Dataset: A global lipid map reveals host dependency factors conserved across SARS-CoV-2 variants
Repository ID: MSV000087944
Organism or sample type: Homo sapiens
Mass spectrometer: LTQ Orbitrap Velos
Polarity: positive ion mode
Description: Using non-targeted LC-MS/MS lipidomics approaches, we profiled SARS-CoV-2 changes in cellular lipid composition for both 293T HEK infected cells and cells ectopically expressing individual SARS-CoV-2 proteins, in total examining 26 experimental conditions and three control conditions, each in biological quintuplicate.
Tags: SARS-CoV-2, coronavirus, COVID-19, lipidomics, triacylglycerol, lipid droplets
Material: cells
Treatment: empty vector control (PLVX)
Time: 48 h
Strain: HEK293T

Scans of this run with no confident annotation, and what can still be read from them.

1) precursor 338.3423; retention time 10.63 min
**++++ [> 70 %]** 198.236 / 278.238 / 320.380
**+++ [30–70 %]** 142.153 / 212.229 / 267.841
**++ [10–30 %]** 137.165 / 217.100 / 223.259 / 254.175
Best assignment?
Best ion formula, uncertain: C22H44NO+. This scan alone may not settle the call. Some main peaks are unassigned, so the spectrum may be mixed.

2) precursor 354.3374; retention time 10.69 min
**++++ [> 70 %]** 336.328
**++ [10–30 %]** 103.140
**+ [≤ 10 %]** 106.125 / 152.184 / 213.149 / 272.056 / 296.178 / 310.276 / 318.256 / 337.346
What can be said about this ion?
Ion formula C22H44NO2+; adduct and structure open.

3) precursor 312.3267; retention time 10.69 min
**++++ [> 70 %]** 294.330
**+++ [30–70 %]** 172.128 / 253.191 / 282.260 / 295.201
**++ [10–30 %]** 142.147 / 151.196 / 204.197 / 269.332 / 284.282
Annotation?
Best ion formula, uncertain: C20H42NO+. This scan alone may not settle the call. Some main peaks are unassigned, so the spectrum may be mixed.

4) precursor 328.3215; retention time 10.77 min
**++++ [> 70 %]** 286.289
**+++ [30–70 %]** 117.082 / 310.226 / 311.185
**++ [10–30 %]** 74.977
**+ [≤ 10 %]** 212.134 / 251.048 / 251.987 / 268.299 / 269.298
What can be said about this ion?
Ion formula C20H42NO2+; adduct and structure open. Some main peaks are unassigned, so the spectrum may be mixed.

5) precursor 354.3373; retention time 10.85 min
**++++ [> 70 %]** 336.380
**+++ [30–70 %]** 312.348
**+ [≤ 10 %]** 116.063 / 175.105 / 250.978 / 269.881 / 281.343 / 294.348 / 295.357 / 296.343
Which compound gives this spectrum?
Best ion formula, uncertain: C22H44NO2+. This scan alone may not settle the call. Some main peaks are unassigned, so the spectrum may be mixed.

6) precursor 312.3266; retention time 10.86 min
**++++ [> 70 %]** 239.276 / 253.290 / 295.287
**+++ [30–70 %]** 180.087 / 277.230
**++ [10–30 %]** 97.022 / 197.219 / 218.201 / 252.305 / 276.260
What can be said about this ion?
Best ion formula, uncertain: C20H42NO+. Some main peaks are unassigned, so the spectrum may be mixed.

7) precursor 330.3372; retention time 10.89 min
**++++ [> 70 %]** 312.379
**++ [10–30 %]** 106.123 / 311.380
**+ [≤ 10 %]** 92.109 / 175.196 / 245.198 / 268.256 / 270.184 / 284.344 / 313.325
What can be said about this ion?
Best ion formula, uncertain: C20H44NO2+. Some main peaks are unassigned, so the spectrum may be mixed.

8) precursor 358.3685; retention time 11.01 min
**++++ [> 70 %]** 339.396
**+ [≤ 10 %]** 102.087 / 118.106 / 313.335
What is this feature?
Best ion formula, uncertain: C22H48NO2+.
